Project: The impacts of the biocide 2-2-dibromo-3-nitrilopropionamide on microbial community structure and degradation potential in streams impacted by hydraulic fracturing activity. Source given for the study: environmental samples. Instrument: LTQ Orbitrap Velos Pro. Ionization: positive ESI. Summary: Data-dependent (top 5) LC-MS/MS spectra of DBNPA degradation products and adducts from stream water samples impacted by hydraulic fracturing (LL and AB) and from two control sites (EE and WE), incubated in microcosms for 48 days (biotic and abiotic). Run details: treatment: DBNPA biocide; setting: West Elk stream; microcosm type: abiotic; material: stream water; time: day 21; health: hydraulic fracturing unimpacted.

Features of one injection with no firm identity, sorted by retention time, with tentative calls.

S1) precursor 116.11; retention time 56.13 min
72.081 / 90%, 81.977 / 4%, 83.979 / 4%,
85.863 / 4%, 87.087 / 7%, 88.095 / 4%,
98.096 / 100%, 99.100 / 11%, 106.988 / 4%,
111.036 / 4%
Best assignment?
No confident match or formula.

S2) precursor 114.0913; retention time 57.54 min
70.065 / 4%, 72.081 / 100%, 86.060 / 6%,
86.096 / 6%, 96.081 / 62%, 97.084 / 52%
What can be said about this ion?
Small ions: 96.081 C6H10N+, 86.096 C5H12N+, 86.060 C4H8NO+, 72.081 C4H10N+.

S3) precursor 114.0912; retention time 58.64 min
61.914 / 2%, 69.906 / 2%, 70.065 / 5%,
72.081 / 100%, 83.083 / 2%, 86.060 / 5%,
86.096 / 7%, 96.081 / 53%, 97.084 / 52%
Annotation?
Small ions: 96.081 C6H10N+, 86.096 C5H12N+, 72.081 C4H10N+.

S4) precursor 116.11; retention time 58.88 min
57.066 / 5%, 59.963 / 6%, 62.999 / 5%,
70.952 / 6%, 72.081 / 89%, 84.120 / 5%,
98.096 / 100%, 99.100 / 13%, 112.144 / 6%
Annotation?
No confident match or formula.

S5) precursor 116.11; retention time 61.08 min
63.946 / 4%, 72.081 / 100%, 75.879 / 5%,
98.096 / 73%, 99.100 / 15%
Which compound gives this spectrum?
Unassigned.

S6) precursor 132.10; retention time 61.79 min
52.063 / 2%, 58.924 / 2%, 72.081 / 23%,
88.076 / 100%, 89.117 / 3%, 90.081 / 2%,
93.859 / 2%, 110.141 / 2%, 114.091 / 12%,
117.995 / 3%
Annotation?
Small ions: 88.076 C4H10NO+, 72.081 C4H10N+.

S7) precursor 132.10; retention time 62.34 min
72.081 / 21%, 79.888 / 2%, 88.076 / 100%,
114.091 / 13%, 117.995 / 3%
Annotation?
Small ions: 88.076 C4H10NO+, 72.081 C4H10N+.

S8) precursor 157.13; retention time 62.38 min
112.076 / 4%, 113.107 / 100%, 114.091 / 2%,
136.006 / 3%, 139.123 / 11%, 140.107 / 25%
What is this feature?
Not annotated.

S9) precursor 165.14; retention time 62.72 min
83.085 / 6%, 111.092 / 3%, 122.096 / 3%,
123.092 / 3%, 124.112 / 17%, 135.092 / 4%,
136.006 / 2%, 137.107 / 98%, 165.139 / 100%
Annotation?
Small ions: 137.107 C8H13N2+, 124.112 C8H14N+, 83.085 C6H11+.

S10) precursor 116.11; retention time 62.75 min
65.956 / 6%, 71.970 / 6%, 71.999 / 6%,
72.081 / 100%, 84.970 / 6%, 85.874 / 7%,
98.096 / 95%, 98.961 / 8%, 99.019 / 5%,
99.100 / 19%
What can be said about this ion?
No annotation.

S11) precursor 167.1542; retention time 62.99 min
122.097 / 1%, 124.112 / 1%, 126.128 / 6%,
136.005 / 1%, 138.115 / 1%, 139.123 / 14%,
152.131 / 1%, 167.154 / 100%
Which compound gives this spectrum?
Small ions: 139.123 C8H15N2+, 126.128 C8H16N+, 124.112 C8H14N+, 122.097 C8H12N+.

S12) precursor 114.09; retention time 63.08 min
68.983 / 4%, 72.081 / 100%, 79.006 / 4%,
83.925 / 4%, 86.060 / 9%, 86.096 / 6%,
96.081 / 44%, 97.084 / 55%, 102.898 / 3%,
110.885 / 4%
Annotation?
Small ions: 96.081 C6H10N+, 86.096 C5H12N+, 86.060 C4H8NO+, 72.081 C4H10N+.

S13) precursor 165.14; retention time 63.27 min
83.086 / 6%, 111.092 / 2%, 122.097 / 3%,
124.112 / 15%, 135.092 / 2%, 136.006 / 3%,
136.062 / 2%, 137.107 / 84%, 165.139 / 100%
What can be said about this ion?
Small ions: 137.107 C8H13N2+, 124.112 C8H14N+, 83.086 C6H11+.

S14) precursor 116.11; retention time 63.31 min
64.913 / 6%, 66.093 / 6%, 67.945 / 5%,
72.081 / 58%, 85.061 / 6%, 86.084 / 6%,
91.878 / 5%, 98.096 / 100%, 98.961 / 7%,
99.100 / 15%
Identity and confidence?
Not annotated.

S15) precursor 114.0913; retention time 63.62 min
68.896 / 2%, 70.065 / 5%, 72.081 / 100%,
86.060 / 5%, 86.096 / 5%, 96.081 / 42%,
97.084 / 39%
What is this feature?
Small ions: 96.081 C6H10N+, 86.096 C5H12N+, 72.081 C4H10N+.

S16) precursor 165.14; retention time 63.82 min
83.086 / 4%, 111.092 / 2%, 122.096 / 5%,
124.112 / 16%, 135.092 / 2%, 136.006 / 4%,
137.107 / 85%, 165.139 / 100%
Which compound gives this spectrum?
Small ions: 137.107 C8H13N2+, 124.112 C8H14N+, 122.096 C8H12N+, 83.086 C6H11+.

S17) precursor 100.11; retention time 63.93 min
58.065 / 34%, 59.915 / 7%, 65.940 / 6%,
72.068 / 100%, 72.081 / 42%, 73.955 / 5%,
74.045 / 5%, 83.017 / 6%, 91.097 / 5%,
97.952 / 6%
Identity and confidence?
Unknown.

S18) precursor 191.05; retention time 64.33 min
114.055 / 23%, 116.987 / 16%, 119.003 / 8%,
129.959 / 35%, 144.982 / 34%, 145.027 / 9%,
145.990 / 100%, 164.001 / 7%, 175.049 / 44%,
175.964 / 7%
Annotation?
Likely calcium adduct ion: CaC5H14N3Cl+. Estimated probability 0.61.

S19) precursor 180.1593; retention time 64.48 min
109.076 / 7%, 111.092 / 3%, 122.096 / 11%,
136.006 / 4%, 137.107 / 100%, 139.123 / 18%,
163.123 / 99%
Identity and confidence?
Unknown.

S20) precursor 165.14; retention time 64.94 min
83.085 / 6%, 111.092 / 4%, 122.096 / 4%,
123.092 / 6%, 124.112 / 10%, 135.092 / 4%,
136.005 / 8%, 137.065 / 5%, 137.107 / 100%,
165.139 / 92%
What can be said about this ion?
Small ions: 137.107 C8H13N2+, 124.112 C8H14N+, 123.092 C7H11N2+, 83.085 C6H11+.

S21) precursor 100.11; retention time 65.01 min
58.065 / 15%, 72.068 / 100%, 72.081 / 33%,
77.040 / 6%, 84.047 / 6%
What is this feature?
No annotation.

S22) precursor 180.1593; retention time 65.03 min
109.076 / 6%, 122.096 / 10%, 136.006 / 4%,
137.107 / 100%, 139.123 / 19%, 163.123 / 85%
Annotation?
Unassigned.

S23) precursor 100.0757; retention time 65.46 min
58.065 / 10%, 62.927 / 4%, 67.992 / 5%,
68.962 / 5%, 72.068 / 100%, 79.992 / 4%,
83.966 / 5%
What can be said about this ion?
Small ions: 58.065 C3H8N+.

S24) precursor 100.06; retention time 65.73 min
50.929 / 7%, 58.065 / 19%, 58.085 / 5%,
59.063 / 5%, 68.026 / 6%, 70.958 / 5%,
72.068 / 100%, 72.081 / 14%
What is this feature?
Unassigned.

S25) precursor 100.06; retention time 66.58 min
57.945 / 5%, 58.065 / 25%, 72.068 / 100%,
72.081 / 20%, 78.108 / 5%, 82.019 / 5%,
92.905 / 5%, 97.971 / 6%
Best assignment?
Unassigned.

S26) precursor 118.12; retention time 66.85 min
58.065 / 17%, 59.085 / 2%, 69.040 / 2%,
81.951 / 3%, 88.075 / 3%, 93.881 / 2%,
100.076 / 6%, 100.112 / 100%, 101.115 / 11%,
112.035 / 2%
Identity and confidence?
Small ions: 58.065 C3H8N+.

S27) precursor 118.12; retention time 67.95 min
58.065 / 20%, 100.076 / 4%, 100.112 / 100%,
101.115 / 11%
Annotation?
Small ions: 58.065 C3H8N+.

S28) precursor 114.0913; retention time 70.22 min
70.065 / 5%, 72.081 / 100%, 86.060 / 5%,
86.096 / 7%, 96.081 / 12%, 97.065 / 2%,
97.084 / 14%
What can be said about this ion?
Small ions: 96.081 C6H10N+, 86.096 C5H12N+, 86.060 C4H8NO+, 72.081 C4H10N+.

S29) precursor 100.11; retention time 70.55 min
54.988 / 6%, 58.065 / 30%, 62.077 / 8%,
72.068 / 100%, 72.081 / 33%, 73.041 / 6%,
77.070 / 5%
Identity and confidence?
Not annotated.

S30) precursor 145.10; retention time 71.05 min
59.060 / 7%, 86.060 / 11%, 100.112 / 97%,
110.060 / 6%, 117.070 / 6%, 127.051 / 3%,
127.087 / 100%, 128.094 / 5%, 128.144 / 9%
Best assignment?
Small ions: 117.070 C9H9+.
